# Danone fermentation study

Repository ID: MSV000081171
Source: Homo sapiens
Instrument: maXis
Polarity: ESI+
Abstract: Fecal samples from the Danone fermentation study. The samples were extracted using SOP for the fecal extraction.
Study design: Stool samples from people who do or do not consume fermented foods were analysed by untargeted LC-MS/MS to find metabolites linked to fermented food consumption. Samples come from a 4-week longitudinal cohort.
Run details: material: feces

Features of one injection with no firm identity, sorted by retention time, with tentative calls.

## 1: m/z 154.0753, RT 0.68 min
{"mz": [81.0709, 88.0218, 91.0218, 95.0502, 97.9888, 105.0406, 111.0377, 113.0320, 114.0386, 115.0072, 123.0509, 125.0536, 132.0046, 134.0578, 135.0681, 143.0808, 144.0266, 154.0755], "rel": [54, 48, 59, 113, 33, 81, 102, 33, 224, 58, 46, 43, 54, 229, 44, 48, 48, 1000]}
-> No confident formula. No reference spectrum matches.

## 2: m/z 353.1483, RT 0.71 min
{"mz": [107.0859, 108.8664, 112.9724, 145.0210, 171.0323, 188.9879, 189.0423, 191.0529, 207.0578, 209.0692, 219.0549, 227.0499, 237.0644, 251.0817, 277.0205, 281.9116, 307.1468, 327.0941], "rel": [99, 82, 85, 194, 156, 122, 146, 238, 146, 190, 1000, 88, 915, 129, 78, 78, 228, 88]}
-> Ion C20H21N2O4+, likely [M+H]+ of C20H20N2O4; structure open. This scan alone may not settle the call. (p = 0.74).
Peak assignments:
  251.0817 C15H11N2O2+
  237.0644 C14H9N2O2+
  189.0423 C10H7NO3+•
  107.0859 C8H11+
Chance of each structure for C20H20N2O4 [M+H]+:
  CCOC(=O)CC1CC(C(=O)OCC)=C(c2ccccc2)C1(C#N)C#N 0.11
  other 0.89

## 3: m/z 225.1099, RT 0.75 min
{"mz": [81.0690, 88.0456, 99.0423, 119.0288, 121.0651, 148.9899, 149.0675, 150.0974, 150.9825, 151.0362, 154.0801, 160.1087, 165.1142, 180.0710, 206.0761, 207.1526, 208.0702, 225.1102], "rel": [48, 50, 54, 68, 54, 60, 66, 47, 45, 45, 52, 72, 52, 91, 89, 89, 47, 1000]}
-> Tentative composition C10H18NaO4+. The call may need more than this one scan.

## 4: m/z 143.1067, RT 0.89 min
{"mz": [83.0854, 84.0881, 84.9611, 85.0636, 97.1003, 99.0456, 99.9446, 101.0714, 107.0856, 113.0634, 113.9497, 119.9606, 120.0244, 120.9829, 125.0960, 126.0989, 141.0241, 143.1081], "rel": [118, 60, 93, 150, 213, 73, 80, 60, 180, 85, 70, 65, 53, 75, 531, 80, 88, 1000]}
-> Losses from the precursor: H2O to 125.0960, 2 H2O to 107.0856, CH2O2 to 97.1003, C2H4O2 to 83.0854. Ranked ion formulas (unconfirmed): C8H15O2+, score 0.88. The first would be C8H14O2 as [M+H]+. Assuming C8H15O2+: fragments: 125.0960 C8H13O+, 107.0856 C8H11+, 97.1003 C7H13+, 83.0854 C6H11+. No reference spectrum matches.

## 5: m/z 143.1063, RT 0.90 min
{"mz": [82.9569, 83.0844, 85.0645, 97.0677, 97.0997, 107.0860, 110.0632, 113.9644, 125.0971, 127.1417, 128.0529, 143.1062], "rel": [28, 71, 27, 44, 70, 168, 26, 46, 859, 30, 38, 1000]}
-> Composition C8H15O2+; not identified further. This scan alone may not settle the call.

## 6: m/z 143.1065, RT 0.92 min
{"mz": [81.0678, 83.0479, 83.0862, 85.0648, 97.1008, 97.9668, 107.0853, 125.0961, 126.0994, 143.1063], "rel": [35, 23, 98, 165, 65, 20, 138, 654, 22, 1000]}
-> Ion C8H15O2+, likely [M+H]+ of C8H14O2; structure open. (p = 0.78).
Peak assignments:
  143.1063 precursor
  125.0961 C8H13O+
  107.0853 C8H11+
  97.1008 C7H13+
  85.0648 C5H9O+
  83.0862 C6H11+

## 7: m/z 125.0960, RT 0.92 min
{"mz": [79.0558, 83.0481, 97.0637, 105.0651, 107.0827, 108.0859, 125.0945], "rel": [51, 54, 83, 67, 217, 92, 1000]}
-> Composition C8H13O+; not identified further. This scan alone may not settle the call.

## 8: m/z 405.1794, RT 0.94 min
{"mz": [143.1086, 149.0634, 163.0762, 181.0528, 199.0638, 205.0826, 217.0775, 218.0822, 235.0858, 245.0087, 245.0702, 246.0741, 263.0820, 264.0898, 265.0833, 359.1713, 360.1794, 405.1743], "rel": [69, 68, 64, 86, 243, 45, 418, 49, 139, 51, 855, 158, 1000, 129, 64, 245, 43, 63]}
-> Tentative composition C24H25N2O4+. This scan alone may not settle the call. (p = 0.69).
Peak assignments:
  264.0898 C16H12N2O2+•
  263.0820 C16H11N2O2+
  245.0702 C16H9N2O+
  235.0858 C15H11N2O+

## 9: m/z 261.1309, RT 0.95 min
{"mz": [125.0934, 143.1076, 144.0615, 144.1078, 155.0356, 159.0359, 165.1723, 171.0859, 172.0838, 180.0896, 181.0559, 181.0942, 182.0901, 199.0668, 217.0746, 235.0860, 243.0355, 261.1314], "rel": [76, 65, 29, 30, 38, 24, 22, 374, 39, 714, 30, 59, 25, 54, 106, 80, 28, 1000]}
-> Tentative composition C10H22NaO6+. Another ion of the same compound would help confirm this.

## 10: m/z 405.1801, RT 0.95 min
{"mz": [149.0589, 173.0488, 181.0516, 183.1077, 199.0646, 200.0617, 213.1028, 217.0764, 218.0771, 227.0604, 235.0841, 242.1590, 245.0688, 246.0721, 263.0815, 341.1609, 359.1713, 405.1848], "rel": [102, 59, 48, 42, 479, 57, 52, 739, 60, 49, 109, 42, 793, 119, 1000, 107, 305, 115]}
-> Tentative composition C24H25N2O4+. This scan alone may not settle the call. (p = 0.72).
Peak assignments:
  405.1848 precursor
  341.1609 C20H23NO4+•
  263.0815 C16H11N2O2+
  245.0688 C13H11NO4+•
  235.0841 C12H13NO4+•
  217.0764 C15H9N2+
  213.1028 C13H13N2O+
  149.0589 C9H9O2+

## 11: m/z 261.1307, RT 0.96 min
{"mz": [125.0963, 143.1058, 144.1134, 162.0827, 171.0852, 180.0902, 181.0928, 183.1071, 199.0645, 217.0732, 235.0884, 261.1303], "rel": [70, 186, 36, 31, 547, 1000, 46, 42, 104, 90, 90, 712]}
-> Tentative composition C10H22NaO6+. Another ion of the same compound would help confirm this.

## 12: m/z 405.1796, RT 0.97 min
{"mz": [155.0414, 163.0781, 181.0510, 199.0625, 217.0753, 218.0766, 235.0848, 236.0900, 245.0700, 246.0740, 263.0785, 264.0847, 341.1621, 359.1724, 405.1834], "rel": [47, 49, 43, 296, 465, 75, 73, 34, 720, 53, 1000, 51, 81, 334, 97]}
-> Tentative composition C24H25N2O4+. This scan alone may not settle the call. (p = 0.70).
Peak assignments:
  405.1834 precursor
  245.0700 C16H9N2O+
  217.0753 C15H9N2+
  199.0625 C12H9NO2+•

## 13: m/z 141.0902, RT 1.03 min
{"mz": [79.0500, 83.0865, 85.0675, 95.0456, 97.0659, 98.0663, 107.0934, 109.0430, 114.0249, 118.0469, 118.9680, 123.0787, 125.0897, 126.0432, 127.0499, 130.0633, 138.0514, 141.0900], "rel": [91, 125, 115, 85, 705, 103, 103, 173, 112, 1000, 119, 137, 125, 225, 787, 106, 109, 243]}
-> Composition C8H13O2+; not identified further. This scan alone may not settle the call. Some main peaks are unassigned, so the spectrum may be mixed.

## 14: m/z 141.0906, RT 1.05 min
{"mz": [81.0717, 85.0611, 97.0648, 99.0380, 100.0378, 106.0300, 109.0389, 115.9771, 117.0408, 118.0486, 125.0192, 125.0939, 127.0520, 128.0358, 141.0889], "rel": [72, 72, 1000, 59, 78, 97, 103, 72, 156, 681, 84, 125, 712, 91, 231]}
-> Composition C8H13O2+; not identified further. This scan alone may not settle the call. Some main peaks are unassigned, so the spectrum may be mixed.

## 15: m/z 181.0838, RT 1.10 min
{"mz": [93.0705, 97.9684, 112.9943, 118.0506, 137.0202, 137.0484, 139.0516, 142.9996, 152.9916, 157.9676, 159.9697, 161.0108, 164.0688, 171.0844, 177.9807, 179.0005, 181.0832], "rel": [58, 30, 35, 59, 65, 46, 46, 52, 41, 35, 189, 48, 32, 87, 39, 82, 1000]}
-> Likely inorganic or metal-containing ion. This scan alone may not settle the call. (p = 0.78)

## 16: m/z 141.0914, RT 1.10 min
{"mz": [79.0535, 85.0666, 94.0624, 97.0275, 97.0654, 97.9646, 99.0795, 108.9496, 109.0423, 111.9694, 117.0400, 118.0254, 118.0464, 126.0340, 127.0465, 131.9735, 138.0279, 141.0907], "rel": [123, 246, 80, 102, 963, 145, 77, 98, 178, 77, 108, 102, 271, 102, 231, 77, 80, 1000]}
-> Tentative composition C8H13O2+.

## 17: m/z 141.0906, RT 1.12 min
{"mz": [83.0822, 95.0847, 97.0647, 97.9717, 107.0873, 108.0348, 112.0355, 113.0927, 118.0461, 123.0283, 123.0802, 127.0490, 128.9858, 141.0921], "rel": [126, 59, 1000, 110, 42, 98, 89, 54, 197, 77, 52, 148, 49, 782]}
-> Composition C8H13O2+; not identified further. This scan alone may not settle the call. (p = 0.97).
Peak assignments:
  141.0921 precursor
  123.0802 C8H11O+
  97.0647 C6H9O+
  95.0847 C7H11+

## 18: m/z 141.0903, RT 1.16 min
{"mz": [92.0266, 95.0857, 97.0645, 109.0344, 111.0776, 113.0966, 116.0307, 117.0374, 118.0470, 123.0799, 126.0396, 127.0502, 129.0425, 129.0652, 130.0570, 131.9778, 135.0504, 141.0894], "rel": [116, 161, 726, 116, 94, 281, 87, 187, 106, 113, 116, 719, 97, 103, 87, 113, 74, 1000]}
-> Composition C8H13O2+; not identified further. This scan alone may not settle the call.

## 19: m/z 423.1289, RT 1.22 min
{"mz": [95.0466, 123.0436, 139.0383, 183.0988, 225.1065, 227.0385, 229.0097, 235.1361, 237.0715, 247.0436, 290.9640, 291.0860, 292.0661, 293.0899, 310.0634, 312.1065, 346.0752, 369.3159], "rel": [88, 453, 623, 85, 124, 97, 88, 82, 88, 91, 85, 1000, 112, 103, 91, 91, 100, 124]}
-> Likely Oc1ccc(C2Oc3cc(OC4OCC(O)C(O)C4O)cc(O)c3CC2O)cc1O or a close isomer (C20H22O10, [M+H]+). (p = 0.75).
Peak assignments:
  291.0860 C15H15O6+
  247.0436 C9H11O8+
  227.0385 C6H11O9+
  139.0383 C7H7O3+
  123.0436 C7H7O2+
Chance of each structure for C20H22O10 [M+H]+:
  OCC1OC(Oc2cc(O)c3c(c2)OC(c2ccc(O)c(O)c2)C(O)C3)C(O)C1O 0.19
  Oc1ccc(C2Oc3cc(OC4OCC(O)C(O)C4O)cc(O)c3CC2O)cc1O 0.15
  OCC1OC(OC2Cc3c(O)cc(O)cc3OC2c2ccc(O)c(O)c2)C(O)C1O 0.06
  Oc1cc(O)c2c(c1)OC(c1ccc(O)c(O)c1)C(OC1OCC(O)C(O)C1O)C2 0.04
  other 0.56

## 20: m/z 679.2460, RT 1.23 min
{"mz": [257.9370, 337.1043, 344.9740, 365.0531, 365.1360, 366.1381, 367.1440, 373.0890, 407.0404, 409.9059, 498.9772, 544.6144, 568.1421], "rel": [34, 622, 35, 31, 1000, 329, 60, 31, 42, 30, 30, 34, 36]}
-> Tentative composition C35H35N8O5S+. This scan alone may not settle the call. (p = 0.64).
Chance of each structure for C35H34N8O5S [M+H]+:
  [C-]#[N+]C(=Cc1cc2c(s1)-c1ccc(N(C)CCOC(=O)NCc3ccc(COc4nc(N)nc5nc[nH]c45)cc3)cc1C2(C)C)C(=O)OC 0.09
  COC(=O)C(C#N)=Cc1cc2c(s1)-c1ccc(N(C)CCOC(=O)NCc3ccc(COc4nc(N)nc5nc[nH]c45)cc3)cc1C2(C)C 0.04
  other 0.87

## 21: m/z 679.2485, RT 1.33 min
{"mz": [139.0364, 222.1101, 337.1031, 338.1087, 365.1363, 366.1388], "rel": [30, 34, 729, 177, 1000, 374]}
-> Tentative composition C35H35N8O5S+. This scan alone may not settle the call. (p = 0.68).
Chance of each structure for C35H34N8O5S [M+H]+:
  [C-]#[N+]C(=Cc1cc2c(s1)-c1ccc(N(C)CCOC(=O)NCc3ccc(COc4nc(N)nc5nc[nH]c45)cc3)cc1C2(C)C)C(=O)OC 0.19
  COC(=O)C(C#N)=Cc1cc2c(s1)-c1ccc(N(C)CCOC(=O)NCc3ccc(COc4nc(N)nc5nc[nH]c45)cc3)cc1C2(C)C 0.07
  other 0.74

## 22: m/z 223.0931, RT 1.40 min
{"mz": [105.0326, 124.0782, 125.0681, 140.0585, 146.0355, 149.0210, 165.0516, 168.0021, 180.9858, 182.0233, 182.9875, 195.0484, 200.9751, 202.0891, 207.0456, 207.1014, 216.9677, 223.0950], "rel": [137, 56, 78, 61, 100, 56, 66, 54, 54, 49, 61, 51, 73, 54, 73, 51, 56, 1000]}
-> Tentative composition C10H16NaO4+. This scan alone may not settle the call.

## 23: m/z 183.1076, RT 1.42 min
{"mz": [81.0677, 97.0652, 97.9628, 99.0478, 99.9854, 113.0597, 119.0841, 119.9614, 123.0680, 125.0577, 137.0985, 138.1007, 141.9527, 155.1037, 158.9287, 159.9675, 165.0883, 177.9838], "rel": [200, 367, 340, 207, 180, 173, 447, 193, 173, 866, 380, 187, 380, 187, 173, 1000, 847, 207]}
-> No confident formula. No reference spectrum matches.

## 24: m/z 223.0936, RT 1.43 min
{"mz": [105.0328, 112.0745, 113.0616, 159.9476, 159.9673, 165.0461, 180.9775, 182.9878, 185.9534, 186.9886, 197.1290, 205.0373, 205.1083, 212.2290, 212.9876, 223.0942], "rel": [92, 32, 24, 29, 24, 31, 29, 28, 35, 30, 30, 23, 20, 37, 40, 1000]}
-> Tentative composition C10H16NaO4+. This scan alone may not settle the call.

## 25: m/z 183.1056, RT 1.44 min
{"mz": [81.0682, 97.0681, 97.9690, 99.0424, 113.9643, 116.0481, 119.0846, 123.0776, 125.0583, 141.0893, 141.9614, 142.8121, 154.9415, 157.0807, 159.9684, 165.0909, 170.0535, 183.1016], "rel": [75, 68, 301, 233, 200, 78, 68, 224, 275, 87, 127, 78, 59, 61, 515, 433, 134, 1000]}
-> Likely inorganic or metal-containing ion. This scan alone may not settle the call. (p = 0.78)
